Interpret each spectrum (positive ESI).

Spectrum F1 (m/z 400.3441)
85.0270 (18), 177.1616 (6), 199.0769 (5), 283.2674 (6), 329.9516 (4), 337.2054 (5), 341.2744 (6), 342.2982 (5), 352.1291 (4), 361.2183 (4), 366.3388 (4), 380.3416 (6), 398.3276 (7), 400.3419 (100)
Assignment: Ion formula probably C23H46NO4+. Elutes at 482 s.

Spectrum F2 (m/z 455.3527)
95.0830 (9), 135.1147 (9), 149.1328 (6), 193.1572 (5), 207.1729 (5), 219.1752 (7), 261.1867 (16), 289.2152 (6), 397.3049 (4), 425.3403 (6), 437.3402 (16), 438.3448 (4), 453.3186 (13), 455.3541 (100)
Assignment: Likely formula C30H46O3 ([M+H]+, ion C30H47O3+). Elutes at 483 s.

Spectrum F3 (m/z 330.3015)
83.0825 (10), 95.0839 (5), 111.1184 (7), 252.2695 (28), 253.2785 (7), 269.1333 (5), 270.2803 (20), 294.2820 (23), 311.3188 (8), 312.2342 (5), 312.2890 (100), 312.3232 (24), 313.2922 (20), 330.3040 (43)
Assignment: Composition C19H40NO3+; not identified further. A better scan would help confirm this. Elutes at 485 s.
Peak formulas, by exact mass: 330.3040: C19H40NO3+ (precursor); 312.2890: C19H38NO2+ (loss of H2O); 270.2803: C17H36NO+ (loss of C2H4O2); 252.2695: C17H34N+ (loss of C2H6O3)

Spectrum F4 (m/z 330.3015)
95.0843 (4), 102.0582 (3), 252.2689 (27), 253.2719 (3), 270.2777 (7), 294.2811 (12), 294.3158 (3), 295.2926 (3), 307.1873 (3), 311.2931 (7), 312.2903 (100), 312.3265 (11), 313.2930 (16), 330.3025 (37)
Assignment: Tentatively the lipid Cer 19:0;O2 (C19H39NO3, [M+H]+). Elutes at 486 s.
Peak formulas, by exact mass: 330.3025: C19H40NO3+ (precursor); 312.2903: C19H38NO2+ (loss of H2O); 294.2811: C19H36NO+ (loss of 2 H2O); 270.2777: C17H36NO+ (loss of C2H4O2); 252.2689: C17H34N+ (loss of C2H6O3)

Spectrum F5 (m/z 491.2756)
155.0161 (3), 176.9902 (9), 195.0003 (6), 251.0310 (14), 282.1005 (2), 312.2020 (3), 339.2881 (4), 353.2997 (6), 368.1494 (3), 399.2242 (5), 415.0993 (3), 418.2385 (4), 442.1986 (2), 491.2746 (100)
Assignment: Composition C22H45NaO8P+; not identified further. A better scan would help confirm this. Elutes at 490 s.

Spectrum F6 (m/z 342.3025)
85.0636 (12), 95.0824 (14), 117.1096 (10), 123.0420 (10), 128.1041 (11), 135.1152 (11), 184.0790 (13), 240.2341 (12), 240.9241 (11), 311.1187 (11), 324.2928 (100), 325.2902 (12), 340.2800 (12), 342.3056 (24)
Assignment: Ion formula probably C20H40NO3+. Elutes at 490 s.

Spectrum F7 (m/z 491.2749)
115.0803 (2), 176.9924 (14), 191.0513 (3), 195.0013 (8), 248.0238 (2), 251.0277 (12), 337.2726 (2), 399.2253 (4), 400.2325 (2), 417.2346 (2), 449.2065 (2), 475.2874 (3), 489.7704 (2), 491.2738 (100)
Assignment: Composition C22H45NaO8P+; not identified further. A better scan would help confirm this. Elutes at 491 s.

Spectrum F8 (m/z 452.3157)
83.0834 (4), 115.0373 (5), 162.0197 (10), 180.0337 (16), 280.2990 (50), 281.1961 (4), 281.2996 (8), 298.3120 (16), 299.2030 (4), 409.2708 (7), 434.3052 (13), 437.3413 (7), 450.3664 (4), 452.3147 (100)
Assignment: Ion formula probably C22H47NO6P+. Elutes at 493 s.
Peak formulas, by exact mass: 434.3052: C22H45NO5P+ (loss of H2O); 409.2708: C20H42O6P+ (loss of C2H5N); 298.3120: C19H40NO+; 280.2990: C19H38N+

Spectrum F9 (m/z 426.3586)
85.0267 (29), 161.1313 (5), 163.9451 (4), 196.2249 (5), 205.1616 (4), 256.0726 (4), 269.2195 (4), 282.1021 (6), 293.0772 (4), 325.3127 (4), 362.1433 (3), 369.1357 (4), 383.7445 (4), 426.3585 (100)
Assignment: Ion formula probably C25H48NO4+. Elutes at 493 s.

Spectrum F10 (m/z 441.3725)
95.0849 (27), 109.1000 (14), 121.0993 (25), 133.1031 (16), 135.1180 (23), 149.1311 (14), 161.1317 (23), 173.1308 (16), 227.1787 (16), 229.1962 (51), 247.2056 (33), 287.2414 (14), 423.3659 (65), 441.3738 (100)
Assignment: Composition C30H49O2+; not identified further. Elutes at 495 s.

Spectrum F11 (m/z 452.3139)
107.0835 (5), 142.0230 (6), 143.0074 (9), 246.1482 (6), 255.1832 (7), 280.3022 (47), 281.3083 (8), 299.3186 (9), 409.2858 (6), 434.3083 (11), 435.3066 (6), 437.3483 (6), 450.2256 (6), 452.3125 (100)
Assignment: Ion formula probably C22H47NO6P+. A better scan would help confirm this. Elutes at 495 s.

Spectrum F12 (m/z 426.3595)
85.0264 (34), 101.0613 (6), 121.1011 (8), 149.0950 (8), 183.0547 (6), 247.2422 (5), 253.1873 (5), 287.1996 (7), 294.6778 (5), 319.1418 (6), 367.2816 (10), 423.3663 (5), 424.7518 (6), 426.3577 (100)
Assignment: Ion formula probably C25H48NO4+. Elutes at 496 s.

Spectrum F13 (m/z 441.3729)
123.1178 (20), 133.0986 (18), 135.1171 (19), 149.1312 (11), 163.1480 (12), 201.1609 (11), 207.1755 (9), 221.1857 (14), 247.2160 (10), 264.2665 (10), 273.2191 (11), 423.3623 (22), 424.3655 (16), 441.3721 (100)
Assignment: Composition C30H49O2+; not identified further. Elutes at 496 s.

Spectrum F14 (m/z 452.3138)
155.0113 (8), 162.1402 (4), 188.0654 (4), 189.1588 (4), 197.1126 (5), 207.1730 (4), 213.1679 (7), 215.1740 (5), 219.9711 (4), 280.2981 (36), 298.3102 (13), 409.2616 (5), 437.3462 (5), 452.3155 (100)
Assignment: Ion formula probably C22H47NO6P+. Elutes at 496 s.
Peak formulas, by exact mass: 452.3155: C22H47NO6P+ (precursor); 298.3102: C19H40NO+; 280.2981: C19H38N+; 207.1730: C14H23O+; 155.0113: C3H8O5P+

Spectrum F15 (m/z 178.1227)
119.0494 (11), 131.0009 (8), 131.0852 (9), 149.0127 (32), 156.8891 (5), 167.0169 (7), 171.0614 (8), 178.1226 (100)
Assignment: Ion formula probably C11H16NO+. Elutes at 497 s.

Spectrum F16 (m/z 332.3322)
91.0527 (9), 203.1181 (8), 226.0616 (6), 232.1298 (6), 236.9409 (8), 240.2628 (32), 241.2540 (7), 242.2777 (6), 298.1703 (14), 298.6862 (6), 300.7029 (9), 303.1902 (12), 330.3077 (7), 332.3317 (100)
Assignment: Ion formula probably C23H42N+. Elutes at 499 s.

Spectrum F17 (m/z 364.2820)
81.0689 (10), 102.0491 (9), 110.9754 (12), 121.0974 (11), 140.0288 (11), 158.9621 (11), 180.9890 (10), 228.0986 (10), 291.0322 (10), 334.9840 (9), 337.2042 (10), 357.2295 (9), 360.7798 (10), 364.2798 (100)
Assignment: Composition C20H39NNaO3+; not identified further. Another ion of the same compound would help confirm this. Elutes at 500 s.

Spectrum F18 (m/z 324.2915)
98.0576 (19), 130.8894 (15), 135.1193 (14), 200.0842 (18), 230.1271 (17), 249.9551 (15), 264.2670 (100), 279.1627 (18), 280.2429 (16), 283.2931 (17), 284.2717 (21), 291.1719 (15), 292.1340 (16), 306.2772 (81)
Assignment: Composition C20H38NO2+; not identified further. Much of the strong signal is not assigned to this ion. Elutes at 500 s.

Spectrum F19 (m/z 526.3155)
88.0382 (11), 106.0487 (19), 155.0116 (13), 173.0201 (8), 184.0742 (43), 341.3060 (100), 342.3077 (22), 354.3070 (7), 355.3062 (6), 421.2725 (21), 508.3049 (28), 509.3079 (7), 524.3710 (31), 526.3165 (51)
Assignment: Probably LPS 18:0, C24H48NO9P, as [M+H]+. Elutes at 502 s.
Peak formulas, by exact mass: 526.3165: C24H49NO9P+ (precursor); 508.3049: C24H47NO8P+ (loss of H2O); 421.2725: C21H42O6P+; 341.3060: C21H41O3+; 184.0742: C5H15NO4P+; 173.0201: C3H10O6P+; 106.0487: C3H8NO3+; 88.0382: C3H6NO2+

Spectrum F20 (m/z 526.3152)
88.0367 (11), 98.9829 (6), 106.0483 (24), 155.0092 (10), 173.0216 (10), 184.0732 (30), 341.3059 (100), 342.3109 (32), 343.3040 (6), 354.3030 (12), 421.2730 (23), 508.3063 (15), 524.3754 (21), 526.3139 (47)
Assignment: Tentatively the lipid LPS 18:0 (C24H48NO9P, [M+H]+). Elutes at 503 s.
Peak formulas, by exact mass: 526.3139: C24H49NO9P+ (precursor); 508.3063: C24H47NO8P+ (loss of H2O); 421.2730: C21H42O6P+; 341.3059: C21H41O3+; 184.0732: C5H15NO4P+; 173.0216: C3H10O6P+; 155.0092: C3H8O5P+

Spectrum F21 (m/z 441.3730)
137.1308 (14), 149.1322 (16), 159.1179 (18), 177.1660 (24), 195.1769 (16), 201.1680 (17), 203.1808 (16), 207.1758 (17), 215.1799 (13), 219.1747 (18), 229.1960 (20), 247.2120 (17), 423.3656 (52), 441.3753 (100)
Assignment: Composition C30H49O2+; not identified further. A better scan would help confirm this. Elutes at 504 s.

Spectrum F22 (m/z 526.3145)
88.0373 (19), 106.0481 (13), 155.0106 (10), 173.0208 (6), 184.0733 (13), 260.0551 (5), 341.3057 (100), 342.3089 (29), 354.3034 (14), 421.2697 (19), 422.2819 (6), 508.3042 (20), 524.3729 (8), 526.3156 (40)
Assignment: Probably LPS 18:0, C24H48NO9P, as [M+H]+. Elutes at 505 s.
Peak formulas, by exact mass: 526.3156: C24H49NO9P+ (precursor); 508.3042: C24H47NO8P+ (loss of H2O); 421.2697: C21H42O6P+; 341.3057: C21H41O3+; 184.0733: C5H15NO4P+; 173.0208: C3H10O6P+; 155.0106: C3H8O5P+

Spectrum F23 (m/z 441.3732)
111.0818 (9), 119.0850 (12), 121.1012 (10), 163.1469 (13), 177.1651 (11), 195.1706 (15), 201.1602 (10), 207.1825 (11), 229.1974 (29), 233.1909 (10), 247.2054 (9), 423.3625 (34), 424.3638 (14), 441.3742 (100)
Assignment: Composition C30H49O2+; not identified further. Elutes at 505 s.

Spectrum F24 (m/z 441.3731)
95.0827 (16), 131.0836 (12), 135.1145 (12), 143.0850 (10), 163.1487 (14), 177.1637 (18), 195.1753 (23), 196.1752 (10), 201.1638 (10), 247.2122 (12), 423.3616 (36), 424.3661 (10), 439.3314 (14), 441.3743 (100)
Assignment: Composition C30H49O2+; not identified further. Elutes at 506 s.

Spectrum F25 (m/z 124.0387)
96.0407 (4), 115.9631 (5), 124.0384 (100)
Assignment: Composition C6H6NO2+; not identified further. A better scan would help confirm this. Elutes at 509 s.

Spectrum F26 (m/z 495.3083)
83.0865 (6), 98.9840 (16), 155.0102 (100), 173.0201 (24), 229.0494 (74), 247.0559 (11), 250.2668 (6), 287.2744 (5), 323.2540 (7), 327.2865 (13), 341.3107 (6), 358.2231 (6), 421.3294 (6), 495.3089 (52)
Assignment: Probably LPG O-18:2, C24H47O8P, as [M+H]+. Elutes at 511 s.
Peak formulas, by exact mass: 495.3089: C24H48O8P+ (precursor); 287.2744: C21H35+; 247.0559: C6H16O8P+; 173.0201: C3H10O6P+; 155.0102: C3H8O5P+; 98.9840: H4O4P+; 83.0865: C6H11+

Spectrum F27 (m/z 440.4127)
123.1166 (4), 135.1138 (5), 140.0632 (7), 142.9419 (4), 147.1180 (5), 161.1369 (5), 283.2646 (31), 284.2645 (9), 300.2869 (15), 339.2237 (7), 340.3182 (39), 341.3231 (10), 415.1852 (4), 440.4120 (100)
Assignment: Ion formula probably C27H54NO3+. A better scan would help confirm this. Elutes at 511 s.

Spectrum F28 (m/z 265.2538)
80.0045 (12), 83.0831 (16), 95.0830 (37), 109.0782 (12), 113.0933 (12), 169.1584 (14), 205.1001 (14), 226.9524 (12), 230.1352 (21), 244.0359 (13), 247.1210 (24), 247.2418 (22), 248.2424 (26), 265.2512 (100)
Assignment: Composition C18H33O+; not identified further. A better scan would help confirm this. Much of the strong signal is not assigned to this ion. Elutes at 511 s.

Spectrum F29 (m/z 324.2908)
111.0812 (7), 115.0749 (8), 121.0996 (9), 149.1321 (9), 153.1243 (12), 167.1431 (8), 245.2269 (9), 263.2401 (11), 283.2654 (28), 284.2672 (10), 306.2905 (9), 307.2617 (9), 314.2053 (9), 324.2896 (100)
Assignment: Ion formula probably C20H38NO2+. Elutes at 512 s.

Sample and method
Organism or sample type: Mus musculus
MS platform: maXis
Preparation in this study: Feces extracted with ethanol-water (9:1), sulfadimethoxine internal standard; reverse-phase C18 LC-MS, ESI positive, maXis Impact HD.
Time: 11 months
Method: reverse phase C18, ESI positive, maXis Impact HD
Strain: C57Bl/6
Extract: ethanol-water (9:1)
Genotype: Iga knockout
Treatment: normal chow diet
Material: feces
Antibiotics: none
Health: NASH, adenomas, no IgA
Project: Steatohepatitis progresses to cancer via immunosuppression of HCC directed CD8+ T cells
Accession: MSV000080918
